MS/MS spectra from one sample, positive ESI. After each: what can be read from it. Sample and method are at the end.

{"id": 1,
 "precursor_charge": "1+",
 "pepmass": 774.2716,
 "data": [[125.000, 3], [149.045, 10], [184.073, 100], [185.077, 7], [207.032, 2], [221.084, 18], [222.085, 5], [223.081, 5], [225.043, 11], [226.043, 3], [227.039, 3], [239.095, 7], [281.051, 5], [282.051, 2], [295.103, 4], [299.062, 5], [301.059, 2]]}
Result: Reads as siloxane background ion. (p = 0.95). Elutes at 65.5 min.

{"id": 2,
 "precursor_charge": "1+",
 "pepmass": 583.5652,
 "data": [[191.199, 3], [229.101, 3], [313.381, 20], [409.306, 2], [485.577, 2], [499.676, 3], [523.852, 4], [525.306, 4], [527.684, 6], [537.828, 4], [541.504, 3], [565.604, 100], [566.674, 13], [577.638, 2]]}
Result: Composition C37H75O4+; not identified further. This scan alone may not settle the call. Much of the strong signal is not assigned to this ion. Elutes at 65.6 min.

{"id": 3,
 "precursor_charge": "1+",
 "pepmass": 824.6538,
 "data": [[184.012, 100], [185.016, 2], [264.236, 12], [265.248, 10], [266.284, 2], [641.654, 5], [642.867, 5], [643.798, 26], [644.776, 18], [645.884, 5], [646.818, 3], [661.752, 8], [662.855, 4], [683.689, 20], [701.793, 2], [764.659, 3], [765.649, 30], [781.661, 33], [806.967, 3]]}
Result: Best ion formula, uncertain: C48H91NO7P+. This scan alone may not settle the call. Elutes at 65.6 min.

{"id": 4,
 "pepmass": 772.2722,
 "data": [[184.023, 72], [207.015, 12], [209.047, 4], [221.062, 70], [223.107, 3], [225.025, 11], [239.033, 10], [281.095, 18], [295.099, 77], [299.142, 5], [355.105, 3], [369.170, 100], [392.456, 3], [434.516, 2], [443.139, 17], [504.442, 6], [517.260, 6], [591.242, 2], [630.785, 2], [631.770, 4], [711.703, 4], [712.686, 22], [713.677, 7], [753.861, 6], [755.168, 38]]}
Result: Reads as siloxane background ion. This scan alone may not settle the call. (p = 0.93). Elutes at 65.7 min.

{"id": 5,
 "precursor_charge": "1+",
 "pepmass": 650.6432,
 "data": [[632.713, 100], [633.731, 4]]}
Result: Best ion formula, uncertain: C42H84NO3+. Much of the strong signal is not assigned to this ion. Elutes at 65.8 min.

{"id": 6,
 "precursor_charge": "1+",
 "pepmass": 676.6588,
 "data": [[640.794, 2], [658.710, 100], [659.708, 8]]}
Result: Composition C44H86NO3+; not identified further. This scan alone may not settle the call. Much of the strong signal is not assigned to this ion. Elutes at 65.8 min.

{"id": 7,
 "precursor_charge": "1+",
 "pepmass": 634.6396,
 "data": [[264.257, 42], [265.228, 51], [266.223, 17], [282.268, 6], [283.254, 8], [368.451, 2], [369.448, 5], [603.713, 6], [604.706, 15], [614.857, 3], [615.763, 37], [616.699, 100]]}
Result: Best ion formula, uncertain: C42H82NO2+. The selected precursor is its M+2 isotope peak. Elutes at 65.9 min.

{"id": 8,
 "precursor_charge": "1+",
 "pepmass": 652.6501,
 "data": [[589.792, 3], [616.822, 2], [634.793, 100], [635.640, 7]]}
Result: Best ion formula, uncertain: C42H84NO3+. The selected precursor is its M+2 isotope peak. Elutes at 65.9 min.

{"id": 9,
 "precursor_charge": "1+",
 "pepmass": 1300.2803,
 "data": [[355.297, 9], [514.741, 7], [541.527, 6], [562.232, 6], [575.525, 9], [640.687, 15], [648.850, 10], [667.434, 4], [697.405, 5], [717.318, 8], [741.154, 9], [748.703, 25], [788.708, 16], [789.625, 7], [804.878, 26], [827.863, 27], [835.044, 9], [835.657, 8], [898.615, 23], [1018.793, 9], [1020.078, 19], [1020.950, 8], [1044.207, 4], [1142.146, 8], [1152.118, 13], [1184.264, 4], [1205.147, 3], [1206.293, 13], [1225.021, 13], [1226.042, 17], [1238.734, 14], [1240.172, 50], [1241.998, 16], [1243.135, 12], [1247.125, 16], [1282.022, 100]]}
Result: Best ion formula, uncertain: C84H167N2O6+. This ion alone may not settle the call. Much of the strong signal is not assigned to this ion. Elutes at 66.0 min.

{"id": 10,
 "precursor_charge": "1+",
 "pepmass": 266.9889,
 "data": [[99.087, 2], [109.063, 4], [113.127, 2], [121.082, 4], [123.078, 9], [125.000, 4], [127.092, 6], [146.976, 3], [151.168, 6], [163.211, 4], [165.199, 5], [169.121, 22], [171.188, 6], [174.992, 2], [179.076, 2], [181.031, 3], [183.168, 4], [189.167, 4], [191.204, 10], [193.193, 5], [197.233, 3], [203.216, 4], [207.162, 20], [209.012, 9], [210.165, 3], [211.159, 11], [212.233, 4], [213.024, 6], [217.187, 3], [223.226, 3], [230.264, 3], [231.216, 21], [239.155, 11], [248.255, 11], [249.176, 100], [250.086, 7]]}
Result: Reads as inorganic or metal-containing ion. This scan alone may not settle the call. (p = 0.78). Elutes at 66.6 min.

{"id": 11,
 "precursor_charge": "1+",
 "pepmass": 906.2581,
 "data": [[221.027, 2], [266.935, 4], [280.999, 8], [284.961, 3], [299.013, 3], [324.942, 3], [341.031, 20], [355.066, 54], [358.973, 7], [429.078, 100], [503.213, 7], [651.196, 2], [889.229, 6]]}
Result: Reads as siloxane background ion. This scan alone may not settle the call. (p = 0.93). Elutes at 66.6 min.

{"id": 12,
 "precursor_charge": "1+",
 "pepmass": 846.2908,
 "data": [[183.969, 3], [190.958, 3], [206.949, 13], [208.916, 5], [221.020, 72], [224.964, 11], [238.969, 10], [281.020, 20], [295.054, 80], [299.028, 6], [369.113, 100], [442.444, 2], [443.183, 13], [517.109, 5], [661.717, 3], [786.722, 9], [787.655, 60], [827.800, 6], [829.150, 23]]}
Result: Reads as siloxane background ion. This scan alone may not settle the call. (p = 0.93). Elutes at 66.7 min.

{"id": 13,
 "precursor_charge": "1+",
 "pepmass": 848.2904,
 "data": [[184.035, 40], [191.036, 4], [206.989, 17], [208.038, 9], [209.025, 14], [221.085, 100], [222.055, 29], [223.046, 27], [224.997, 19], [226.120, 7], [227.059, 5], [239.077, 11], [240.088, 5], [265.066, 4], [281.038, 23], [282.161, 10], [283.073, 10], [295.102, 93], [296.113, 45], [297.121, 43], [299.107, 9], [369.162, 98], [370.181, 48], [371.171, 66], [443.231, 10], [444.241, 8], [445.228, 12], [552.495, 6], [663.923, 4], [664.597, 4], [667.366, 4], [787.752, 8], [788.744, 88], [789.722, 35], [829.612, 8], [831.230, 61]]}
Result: Reads as siloxane background ion. This scan alone may not settle the call. (p = 0.93). Elutes at 66.8 min.

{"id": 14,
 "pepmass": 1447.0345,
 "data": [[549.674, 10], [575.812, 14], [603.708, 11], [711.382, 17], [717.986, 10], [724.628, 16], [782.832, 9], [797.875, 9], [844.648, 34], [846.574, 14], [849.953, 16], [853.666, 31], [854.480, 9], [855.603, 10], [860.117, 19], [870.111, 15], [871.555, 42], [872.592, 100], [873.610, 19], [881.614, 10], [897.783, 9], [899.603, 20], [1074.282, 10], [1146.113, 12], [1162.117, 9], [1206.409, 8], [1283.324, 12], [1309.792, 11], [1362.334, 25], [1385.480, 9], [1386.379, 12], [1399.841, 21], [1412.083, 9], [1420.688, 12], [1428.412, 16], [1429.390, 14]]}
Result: Best ion formula, uncertain: C79H150NO17P2+. Much of the strong signal is not assigned to this ion. Elutes at 66.8 min.

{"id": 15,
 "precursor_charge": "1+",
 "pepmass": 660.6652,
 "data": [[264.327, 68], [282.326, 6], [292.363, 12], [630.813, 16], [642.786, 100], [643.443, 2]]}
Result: Composition C44H86NO2+; not identified further. This scan alone may not settle the call. Much of the strong signal is not assigned to this ion. Elutes at 67.3 min.

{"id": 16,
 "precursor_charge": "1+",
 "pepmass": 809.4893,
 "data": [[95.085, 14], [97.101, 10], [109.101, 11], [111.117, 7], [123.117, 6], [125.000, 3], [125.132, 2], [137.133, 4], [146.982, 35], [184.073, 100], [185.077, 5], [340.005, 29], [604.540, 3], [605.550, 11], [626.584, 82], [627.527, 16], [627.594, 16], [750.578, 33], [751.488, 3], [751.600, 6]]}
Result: By mass alone: 123.117 C9H15+, 111.117 C8H15+, 109.101 C8H13+, 97.101 C7H13+, 95.085 C7H11+. No confident formula. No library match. Elutes at 67.5 min.

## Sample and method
Organism: Homo sapiens
Acquired on: LTQ Orbitrap Velos
Method: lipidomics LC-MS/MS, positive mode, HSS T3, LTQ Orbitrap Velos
Time: 48 h
Material: primary lung fibroblasts
Treatment: icMERS-CoV infection
Project: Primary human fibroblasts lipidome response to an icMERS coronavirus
